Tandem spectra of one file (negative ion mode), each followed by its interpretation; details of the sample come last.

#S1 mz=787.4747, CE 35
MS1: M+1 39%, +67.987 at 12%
152.9954/9;
253.2171/100 C16H29O2-;
255.2329/39 C16H31O2-;
719.4863/67 C38H72O10P- (CHNaO2 lost)
Call: Ion formula probably C39H73NaO12P-. Eluted at 10.6 min.

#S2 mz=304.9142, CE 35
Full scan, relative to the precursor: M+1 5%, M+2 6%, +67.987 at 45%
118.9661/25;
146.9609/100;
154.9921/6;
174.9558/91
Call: Reads as inorganic or metal-containing ion. Estimated probability 0.80. Eluted at 11.9 min.

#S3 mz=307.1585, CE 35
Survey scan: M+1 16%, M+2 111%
199.1701/100 C12H23O2-;
307.1588/21 precursor
Call: Likely formula C14H28O5S ([M-H]-, ion C14H27O5S-). Estimated probability 0.88. Eluted at 10.3 min.
Structure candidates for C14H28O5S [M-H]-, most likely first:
21% 2-dodecanoyloxyethanesulfonic acid, CCCCCCCCCCCC(=O)OCCS(=O)(=O)O
79% not listed

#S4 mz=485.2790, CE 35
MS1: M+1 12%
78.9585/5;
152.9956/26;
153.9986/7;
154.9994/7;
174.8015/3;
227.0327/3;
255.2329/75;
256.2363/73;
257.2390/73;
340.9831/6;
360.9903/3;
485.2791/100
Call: Ion formula probably C22H44O9P-. What was isolated is the M+2 isotope of that ion. Eluted at 11.5 min.

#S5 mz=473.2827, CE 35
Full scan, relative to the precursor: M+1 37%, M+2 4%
205.1597/6 C14H21O-;
328.9825/1;
457.2519/3 C27H38O4P- (CH4 lost);
458.2579/1;
473.2825/100 precursor
Call: Likely formula C28H43O4P ([M-H]-, ion C28H42O4P-). This scan alone may not settle the call. Estimated probability 0.92. Eluted at 10.5 min.
Structure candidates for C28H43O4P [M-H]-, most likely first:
39% bis(2,4-ditert-butylphenyl) hydrogen phosphate, CC(C)(C)c1ccc(OP(=O)(O)Oc2ccc(C(C)(C)C)cc2C(C)(C)C)c(C(C)(C)C)c1
10% bis(3,5-ditert-butyl-4-hydroxyphenyl)phosphinic acid, CC(C)(C)c1cc(P(=O)(O)c2cc(C(C)(C)C)c(O)c(C(C)(C)C)c2)cc(C(C)(C)C)c1O
4% bis(3,5-ditert-butylphenyl) hydrogen phosphate, CC(C)(C)c1cc(OP(=O)(O)Oc2cc(C(C)(C)C)cc(C(C)(C)C)c2)cc(C(C)(C)C)c1
47% not listed

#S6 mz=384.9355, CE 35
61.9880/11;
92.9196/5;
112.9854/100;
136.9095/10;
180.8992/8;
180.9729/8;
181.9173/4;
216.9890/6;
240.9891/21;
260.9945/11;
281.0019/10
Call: Reads as inorganic or metal-containing ion. This scan alone may not settle the call. Estimated probability 0.78. The spectrum may be mixed. Eluted at 8.8 min.

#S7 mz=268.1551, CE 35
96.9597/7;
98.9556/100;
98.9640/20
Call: Reads as inorganic or metal-containing ion. Estimated probability 0.80. The spectrum may be mixed. Eluted at 10.3 min.

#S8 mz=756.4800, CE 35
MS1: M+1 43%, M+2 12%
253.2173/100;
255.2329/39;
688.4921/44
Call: Candidate ion formulas, none certain: C42H66N3O9- (87% of fragment height). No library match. Eluted at 11.3 min.

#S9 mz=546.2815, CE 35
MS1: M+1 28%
184.1454/5;
196.0377/13;
261.2181/4;
281.2485/100 C18H33O2-;
282.2533/5;
393.4273/4;
478.2939/67 C23H45NO7P- (CHNaO2 lost)
Call: Tentatively the lipid LPE 18:1 (C23H46NO7P, [M-H+HCOONa]-). This ion alone may not settle the call. Estimated probability 0.52. Eluted at 11.3 min.

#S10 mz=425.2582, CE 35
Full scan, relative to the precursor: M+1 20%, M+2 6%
50.0739/2;
79.9568/2;
96.9598/32 HO4S-;
166.8519/2;
174.9550/2;
300.2905/2;
311.1703/2;
329.7849/2;
390.7979/2;
400.4026/2;
419.4548/1;
425.2578/100 precursor
Call: [M-H]- of C20H42O7S; a weak lead is 2-[2-(2-tetradecoxyethoxy)ethoxy]ethyl hydrogen sulfate, CCCCCCCCCCCCCCOCCOCCOCCOS(=O)(=O)O or something close to it. Estimated probability 0.57. Eluted at 11.8 min.
Structure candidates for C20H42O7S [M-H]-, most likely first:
57% 2-[2-(2-tetradecoxyethoxy)ethoxy]ethyl hydrogen sulfate, CCCCCCCCCCCCCCOCCOCCOCCOS(=O)(=O)O
43% not listed

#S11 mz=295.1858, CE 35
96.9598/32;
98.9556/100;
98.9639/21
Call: Reads as inorganic or metal-containing ion. Estimated probability 0.80. The spectrum may be mixed. Eluted at 11.0 min.

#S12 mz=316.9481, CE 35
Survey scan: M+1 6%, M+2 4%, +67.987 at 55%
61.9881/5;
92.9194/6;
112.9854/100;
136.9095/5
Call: Reads as inorganic or metal-containing ion. Estimated probability 0.80. Eluted at 8.4 min.

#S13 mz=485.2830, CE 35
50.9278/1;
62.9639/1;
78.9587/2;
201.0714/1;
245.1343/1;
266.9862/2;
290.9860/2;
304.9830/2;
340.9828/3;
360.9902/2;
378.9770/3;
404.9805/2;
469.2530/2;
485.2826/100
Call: Ion formula probably C29H42O4P-. The spectrum may be mixed. Eluted at 10.0 min.

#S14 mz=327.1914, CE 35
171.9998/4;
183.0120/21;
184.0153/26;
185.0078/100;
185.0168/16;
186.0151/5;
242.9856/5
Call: Ion formula probably C18H29O3S-. What was isolated is the M+2 isotope of that ion. The spectrum may be mixed. Eluted at 11.0 min.

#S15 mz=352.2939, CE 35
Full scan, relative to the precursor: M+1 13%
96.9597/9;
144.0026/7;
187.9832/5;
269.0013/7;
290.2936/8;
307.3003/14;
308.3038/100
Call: Ion formula probably C22H39O3-. What was isolated is the M+1 isotope of that ion. Eluted at 11.5 min.

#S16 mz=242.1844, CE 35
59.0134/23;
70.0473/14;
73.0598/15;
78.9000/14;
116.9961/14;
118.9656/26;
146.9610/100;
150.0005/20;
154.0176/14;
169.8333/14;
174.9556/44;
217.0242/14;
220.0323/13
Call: Ion formula probably C14H25O3-. What was isolated is the M+1 isotope of that ion. Eluted at 10.2 min.

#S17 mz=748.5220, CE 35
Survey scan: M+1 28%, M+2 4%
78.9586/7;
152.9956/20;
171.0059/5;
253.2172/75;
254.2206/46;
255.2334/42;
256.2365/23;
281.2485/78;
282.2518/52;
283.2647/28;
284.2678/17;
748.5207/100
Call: Ion formula probably C40H76O10P-. Eluted at 11.8 min.

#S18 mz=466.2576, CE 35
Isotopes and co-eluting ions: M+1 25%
59.0136/59 C2H3O2-;
61.8884/5;
65.0361/4;
78.9588/6 O3P-;
85.9154/5;
140.0111/6 C2H7NO4P-;
196.0377/16 C5H11NO5P-;
212.2261/6;
214.0479/14 C5H13NO6P-;
269.2123/100 C16H29O3-;
270.2139/6;
322.9918/7;
446.5170/5;
466.2576/39 precursor
Call: Tentatively the lipid PE 16:0 (C21H42NO8P, [M-H]-). Estimated probability 0.94. Eluted at 10.2 min.

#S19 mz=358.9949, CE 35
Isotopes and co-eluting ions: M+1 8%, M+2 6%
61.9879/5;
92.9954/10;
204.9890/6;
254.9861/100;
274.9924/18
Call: Candidate ion formulas, none certain: C15H7ClF3O5- (52% of fragment height). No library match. Eluted at 8.9 min.

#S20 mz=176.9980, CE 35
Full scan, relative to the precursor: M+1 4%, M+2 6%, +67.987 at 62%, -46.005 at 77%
92.9955/100 C3F3- (CH2F2O2 lost);
98.1160/4;
113.0015/24 C3HF4- (CHFO2 lost)
Call: Ion formula probably C4H2F5O2-. Estimated probability 0.80. Eluted at 11.6 min.

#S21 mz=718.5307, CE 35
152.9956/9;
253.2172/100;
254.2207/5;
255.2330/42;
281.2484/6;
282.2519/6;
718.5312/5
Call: Likely the lipid PE 34:1 (C39H76NO8P, [M-H]-). What was isolated is the M+2 isotope of that ion. Estimated probability 0.86. Eluted at 10.5 min.

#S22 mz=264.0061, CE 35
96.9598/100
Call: Reads as inorganic or metal-containing ion. Estimated probability 0.65. The spectrum may be mixed. Eluted at 10.3 min.

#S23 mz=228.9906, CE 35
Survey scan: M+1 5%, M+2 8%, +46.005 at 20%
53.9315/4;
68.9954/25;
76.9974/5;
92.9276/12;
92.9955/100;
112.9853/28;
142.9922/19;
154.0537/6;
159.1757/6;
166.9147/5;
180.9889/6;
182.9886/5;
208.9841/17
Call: Precursor loses HF to 208.9841. No formula scored well. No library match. Eluted at 8.4 min.

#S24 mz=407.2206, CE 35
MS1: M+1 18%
78.9587/42 O3P-;
94.8952/7;
149.9763/9;
149.9968/14;
150.0033/7;
152.9955/100 C3H6O5P-;
175.1461/9;
208.9017/7;
365.1811/9;
367.4314/7;
407.2213/18 precursor
Call: Tentatively the lipid LPA 16:1 (C19H37O7P, [M-H]-). This scan alone may not settle the call. Estimated probability 0.58. Eluted at 10.9 min.

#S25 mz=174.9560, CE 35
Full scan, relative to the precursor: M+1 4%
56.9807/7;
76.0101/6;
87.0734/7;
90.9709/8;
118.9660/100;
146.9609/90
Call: Probably not a sample metabolite as such: calcium adduct ion, CaC3H3O6-. Estimated probability 0.89. Eluted at 10.6 min.

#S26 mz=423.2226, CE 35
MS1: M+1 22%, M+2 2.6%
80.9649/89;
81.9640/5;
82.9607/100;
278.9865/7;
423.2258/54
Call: Ion formula probably C20H37O7S-. What was isolated is the M+2 isotope of that ion. Eluted at 10.9 min.

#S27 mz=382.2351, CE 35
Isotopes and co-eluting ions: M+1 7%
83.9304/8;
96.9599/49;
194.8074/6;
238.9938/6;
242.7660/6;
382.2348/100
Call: [M-H]- of C18H38O6S; a weak lead is 2-(2-tetradecoxyethoxy)ethyl hydrogen sulfate, CCCCCCCCCCCCCCOCCOCCOS(=O)(=O)O or something close to it. What was isolated is the M+1 isotope of that ion. Estimated probability 0.54. Eluted at 11.7 min.

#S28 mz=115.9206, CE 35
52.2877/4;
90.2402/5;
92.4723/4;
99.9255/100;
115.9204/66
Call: Reads as inorganic or metal-containing ion. This scan alone may not settle the call. Estimated probability 0.78. Eluted at 11.1 min.

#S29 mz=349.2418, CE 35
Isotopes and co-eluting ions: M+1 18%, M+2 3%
63.9665/4;
78.0578/5;
79.9569/12;
81.9720/4;
96.9599/65 HO4S-;
149.9728/7;
150.0019/5;
174.9415/5;
234.1796/6;
349.2418/100 precursor
Call: Likely formula C18H38O4S ([M-H]-, ion C18H37O4S-). Class: Organic sulfuric acids and derivatives. Estimated probability 0.71. Eluted at 11.3 min.
Structure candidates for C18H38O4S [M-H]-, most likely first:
30% Sulfuric acid, monooctadecyl ester, CCCCCCCCCCCCCCCCCCOS(=O)(=O)O
5% 16-methylheptadecyl hydrogen sulfate, CC(C)CCCCCCCCCCCCCCCOS(=O)(=O)O
65% not listed

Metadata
Organism: Vibrio cholerae
Mass spectrometer: Thermo Fusion Orbitrap
Material: bacterial cells
Strain: N16961 background
Method: rp neg
Data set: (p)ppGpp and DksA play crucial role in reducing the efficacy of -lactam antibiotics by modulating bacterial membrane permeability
